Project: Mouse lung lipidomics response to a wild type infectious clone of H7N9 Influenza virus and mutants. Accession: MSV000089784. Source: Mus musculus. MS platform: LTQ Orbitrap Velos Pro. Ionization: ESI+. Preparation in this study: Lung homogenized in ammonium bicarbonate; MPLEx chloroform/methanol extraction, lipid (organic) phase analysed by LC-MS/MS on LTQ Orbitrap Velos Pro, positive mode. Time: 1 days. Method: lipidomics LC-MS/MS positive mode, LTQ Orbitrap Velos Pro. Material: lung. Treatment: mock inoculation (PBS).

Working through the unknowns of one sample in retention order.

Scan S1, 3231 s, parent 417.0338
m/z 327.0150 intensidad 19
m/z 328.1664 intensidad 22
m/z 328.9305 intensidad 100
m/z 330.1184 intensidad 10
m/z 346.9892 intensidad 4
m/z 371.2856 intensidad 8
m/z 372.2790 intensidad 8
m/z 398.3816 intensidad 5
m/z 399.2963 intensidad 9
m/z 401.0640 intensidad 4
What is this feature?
Best ion formula, uncertain: C23H14O4PS+. A better scan would help confirm this. Some main peaks are unassigned, so the spectrum may be mixed.

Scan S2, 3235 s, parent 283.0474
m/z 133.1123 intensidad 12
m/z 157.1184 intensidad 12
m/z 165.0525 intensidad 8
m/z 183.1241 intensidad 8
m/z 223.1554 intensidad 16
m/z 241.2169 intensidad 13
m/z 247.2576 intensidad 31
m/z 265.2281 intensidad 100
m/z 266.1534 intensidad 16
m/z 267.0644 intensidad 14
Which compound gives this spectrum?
No confident formula. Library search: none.

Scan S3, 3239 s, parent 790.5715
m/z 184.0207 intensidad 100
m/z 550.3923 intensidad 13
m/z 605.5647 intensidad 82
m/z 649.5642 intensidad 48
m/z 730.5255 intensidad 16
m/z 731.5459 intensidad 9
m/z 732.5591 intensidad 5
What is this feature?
Best ion formula, uncertain: C46H81NO7P+.

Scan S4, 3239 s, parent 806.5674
m/z 184.0326 intensidad 16
m/z 623.5538 intensidad 15 <C39H76O3P+ (loss of C5H6NNaO5)>
m/z 747.4917 intensidad 100 <C41H73NaO8P+ (loss of C3H9N)>
m/z 748.5715 intensidad 8
What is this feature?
Best ion formula, uncertain: C44H82NNaO8P+. Confidence 0.53.

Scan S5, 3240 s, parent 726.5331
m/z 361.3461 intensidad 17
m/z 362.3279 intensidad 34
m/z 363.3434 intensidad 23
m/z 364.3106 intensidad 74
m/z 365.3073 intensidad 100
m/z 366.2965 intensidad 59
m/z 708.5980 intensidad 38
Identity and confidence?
Best ion formula, uncertain: C41H75NO7P+. What was isolated is the M+2 isotope of that ion. Confidence 0.72.

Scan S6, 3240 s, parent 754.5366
m/z 91.0543 intensidad 11 <C7H7+>
m/z 95.0856 intensidad 26 <C7H11+>
m/z 105.0699 intensidad 11 <C8H9+>
m/z 109.1013 intensidad 14 <C8H13+>
m/z 119.0855 intensidad 14 <C9H11+>
m/z 146.9818 intensidad 100
m/z 184.0731 intensidad 35 <C5H15NO4P+>
m/z 327.2894 intensidad 39 <C20H39O3+>
m/z 549.4871 intensidad 28 <C35H65O4+>
m/z 571.4699 intensidad 20 <C37H63O4+ (loss of C5H14NO4P)>
Annotation?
Ion formula C42H77NO8P+; adduct and structure open. Class: Glycerophospholipids. Confidence 0.97.

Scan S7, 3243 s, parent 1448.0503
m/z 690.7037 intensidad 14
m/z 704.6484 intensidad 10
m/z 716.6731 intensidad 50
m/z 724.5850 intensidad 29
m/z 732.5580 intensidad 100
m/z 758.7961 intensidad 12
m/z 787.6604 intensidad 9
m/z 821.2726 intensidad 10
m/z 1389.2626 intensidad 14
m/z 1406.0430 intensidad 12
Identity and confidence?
Best ion formula, uncertain: C82H149N2O14P2+. This ion alone may not settle the call. Some main peaks are unassigned, so the spectrum may be mixed.

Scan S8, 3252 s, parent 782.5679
m/z 184.0291 intensidad 100 <C8H9O3P+•>
m/z 722.5537 intensidad 11
m/z 723.5410 intensidad 6
m/z 724.5923 intensidad 26
What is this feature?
Best ion formula, uncertain: C44H81NO8P+. Class: Glycerophospholipids. A better scan would help confirm this. Confidence 0.86.

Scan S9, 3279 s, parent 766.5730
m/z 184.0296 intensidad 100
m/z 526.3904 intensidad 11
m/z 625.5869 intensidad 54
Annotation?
Best ion formula, uncertain: C44H81NO7P+. This ion alone may not settle the call.

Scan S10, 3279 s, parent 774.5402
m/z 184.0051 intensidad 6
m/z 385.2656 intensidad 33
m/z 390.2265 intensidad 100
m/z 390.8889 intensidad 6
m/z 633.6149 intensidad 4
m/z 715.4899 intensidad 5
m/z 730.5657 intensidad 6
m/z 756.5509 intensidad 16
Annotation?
Ion formula C45H77NO7P+; adduct and structure open. A better scan would help confirm this.

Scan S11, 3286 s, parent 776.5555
m/z 387.3285 intensidad 38
m/z 388.2834 intensidad 40 <C24H38NO3+>
m/z 389.3368 intensidad 16
m/z 390.2894 intensidad 100
m/z 391.2253 intensidad 10
m/z 392.2477 intensidad 5
m/z 635.5784 intensidad 27 <C44H75O2+ (loss of CH4NO5P)>
m/z 758.5880 intensidad 21
Identity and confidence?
Ion formula C45H79NO7P+; adduct and structure open. Class: Glycerophospholipids. A better scan would help confirm this. Confidence 0.98.

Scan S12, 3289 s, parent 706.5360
m/z 184.0288 intensidad 100 <C8H9O3P+•>
m/z 266.2311 intensidad 17
Identity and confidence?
Best ion formula, uncertain: C38H77NO8P+. A better scan would help confirm this. Confidence 0.85.

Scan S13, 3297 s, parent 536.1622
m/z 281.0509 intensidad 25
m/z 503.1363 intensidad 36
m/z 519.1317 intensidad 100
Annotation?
Likely siloxane background ion. A better scan would help confirm this. Confidence 0.93.

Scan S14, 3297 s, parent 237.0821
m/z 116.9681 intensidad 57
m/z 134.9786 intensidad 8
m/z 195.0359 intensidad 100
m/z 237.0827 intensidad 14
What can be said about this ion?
Reads as calcium adduct ion (CaC8H21O3S+). Confidence 0.93.

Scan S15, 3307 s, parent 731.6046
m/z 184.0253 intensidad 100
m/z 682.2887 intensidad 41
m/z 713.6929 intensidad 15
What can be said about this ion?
Best ion formula, uncertain: C41H84N2O6P+. Confidence 0.82.

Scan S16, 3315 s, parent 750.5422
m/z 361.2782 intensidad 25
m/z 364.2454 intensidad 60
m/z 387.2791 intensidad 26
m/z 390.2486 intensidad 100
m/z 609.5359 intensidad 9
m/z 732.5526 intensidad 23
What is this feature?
Best ion formula, uncertain: C43H77NO7P+. A better scan would help confirm this.

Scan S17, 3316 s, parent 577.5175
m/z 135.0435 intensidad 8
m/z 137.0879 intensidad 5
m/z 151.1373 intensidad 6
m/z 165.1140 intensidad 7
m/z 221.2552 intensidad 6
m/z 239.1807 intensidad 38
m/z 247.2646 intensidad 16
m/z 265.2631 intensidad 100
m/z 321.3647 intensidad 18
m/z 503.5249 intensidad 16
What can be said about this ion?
Ion formula C37H69O4+; adduct and structure open. A better scan would help confirm this.

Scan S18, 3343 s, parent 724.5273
m/z 361.2753 intensidad 30 <C23H37O3+>
m/z 364.2471 intensidad 100 <C21H34NO4+>
m/z 364.8474 intensidad 5
m/z 600.5491 intensidad 6
m/z 706.5557 intensidad 17
What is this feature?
Best ion formula, uncertain: C41H75NO7P+. Class: Glycerophospholipids. Confidence 0.83.

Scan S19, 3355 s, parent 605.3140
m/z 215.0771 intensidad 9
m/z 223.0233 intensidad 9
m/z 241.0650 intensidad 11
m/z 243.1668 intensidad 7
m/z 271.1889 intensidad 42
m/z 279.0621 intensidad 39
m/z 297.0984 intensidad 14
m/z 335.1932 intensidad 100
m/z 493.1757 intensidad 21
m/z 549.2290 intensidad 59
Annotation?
Ion formula C33H51O6P2+; adduct and structure open. A better scan would help confirm this.

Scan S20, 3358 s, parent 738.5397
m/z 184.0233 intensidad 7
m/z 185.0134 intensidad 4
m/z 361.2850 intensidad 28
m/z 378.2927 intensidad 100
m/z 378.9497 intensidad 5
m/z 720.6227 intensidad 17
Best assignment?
Ion C42H77NO7P+, likely [M+H]+ of C42H76NO7P; structure open. A better scan would help confirm this. Confidence 0.82.

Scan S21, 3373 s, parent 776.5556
m/z 184.0348 intensidad 13
m/z 364.2581 intensidad 8
m/z 385.3066 intensidad 15
m/z 387.3154 intensidad 33
m/z 390.3167 intensidad 100 <C28H40N+>
m/z 391.3066 intensidad 5
m/z 392.2910 intensidad 41 <C20H43NO4P+>
m/z 416.3213 intensidad 10
m/z 635.5923 intensidad 11
m/z 758.6232 intensidad 30
What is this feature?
Ion formula C45H79NO7P+; adduct and structure open. A better scan would help confirm this. Confidence 0.93.

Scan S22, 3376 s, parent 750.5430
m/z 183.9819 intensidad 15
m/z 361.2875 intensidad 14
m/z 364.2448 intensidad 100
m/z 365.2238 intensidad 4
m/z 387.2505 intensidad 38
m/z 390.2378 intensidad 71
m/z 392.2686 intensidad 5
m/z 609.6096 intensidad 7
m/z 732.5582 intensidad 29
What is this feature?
Best ion formula, uncertain: C43H77NO7P+. A better scan would help confirm this.

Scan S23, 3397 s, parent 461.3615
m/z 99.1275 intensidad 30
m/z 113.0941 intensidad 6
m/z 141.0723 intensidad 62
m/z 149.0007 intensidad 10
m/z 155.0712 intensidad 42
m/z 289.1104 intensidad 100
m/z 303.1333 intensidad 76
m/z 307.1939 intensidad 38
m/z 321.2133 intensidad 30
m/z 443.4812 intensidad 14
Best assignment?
Ion formula C29H49O4+; adduct and structure open. A better scan would help confirm this. Some main peaks are unassigned, so the spectrum may be mixed.

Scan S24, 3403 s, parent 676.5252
m/z 313.2521 intensidad 21 <C22H33O+>
m/z 364.2475 intensidad 100 <C21H34NO4+>
m/z 658.5578 intensidad 13
Identity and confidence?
A weak lead: PC O-29:1, C37H74NO7P, [M+H]+. Confidence 0.58.

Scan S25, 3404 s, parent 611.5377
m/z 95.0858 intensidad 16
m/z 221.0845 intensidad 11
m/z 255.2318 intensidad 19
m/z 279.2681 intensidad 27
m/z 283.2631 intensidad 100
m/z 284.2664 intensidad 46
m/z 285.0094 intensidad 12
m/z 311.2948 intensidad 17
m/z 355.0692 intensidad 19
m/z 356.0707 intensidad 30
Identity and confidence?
Small ions: 95.0858 C7H11+. No confident formula. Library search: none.

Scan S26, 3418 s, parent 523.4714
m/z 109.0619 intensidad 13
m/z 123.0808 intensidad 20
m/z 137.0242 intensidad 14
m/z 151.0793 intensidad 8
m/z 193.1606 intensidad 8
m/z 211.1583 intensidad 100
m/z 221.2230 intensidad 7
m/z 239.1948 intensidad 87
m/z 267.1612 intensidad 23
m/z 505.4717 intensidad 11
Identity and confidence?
Ion formula C33H63O4+; adduct and structure open. A better scan would help confirm this.

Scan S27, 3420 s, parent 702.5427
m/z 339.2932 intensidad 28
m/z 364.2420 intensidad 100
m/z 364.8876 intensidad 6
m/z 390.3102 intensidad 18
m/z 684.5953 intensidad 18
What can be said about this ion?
Ion formula C39H77NO7P+; adduct and structure open. A better scan would help confirm this.

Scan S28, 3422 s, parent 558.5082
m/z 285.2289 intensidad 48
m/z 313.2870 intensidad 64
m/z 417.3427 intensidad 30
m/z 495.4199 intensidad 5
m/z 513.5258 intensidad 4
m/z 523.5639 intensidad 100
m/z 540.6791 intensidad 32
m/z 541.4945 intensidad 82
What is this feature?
Best ion formula, uncertain: C33H68NO5+. A better scan would help confirm this. Some main peaks are unassigned, so the spectrum may be mixed.

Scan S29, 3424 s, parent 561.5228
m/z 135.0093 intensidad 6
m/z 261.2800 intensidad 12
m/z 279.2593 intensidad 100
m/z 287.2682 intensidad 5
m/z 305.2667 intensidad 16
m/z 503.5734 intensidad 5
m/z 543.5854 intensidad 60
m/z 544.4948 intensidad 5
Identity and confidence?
Best ion formula, uncertain: C37H69O3+. A better scan would help confirm this. Some main peaks are unassigned, so the spectrum may be mixed.

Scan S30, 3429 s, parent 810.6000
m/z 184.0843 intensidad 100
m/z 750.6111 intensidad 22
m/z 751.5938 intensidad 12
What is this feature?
Best ion formula, uncertain: C46H85NO8P+.

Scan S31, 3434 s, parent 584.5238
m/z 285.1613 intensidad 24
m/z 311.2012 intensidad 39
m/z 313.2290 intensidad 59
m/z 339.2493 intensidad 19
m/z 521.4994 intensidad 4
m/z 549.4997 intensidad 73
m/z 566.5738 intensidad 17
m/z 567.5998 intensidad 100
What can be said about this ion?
Best ion formula, uncertain: C35H70NO5+. Some main peaks are unassigned, so the spectrum may be mixed.

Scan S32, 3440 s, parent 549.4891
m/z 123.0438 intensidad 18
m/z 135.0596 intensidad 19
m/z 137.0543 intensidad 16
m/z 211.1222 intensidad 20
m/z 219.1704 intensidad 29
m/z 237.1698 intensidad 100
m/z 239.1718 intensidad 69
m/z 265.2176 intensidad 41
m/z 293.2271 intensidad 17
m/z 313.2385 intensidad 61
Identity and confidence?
Ion formula C35H65O4+; adduct and structure open. A better scan would help confirm this.

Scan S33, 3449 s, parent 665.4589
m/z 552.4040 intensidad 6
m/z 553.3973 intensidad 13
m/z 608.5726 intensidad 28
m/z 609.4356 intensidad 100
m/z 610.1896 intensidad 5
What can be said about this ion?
Best ion formula, uncertain: C42H64O4P+. What was isolated is the M+2 isotope of that ion.

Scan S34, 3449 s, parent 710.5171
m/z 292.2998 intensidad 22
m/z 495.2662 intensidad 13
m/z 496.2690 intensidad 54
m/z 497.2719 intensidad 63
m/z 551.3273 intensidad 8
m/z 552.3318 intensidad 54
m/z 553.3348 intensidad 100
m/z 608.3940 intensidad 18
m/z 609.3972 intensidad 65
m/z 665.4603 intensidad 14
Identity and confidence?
Losses from the precursor: C2H7N to 665.4603. Tentative formulas, best first: C38H73NNaO9+, score 0.15. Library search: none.
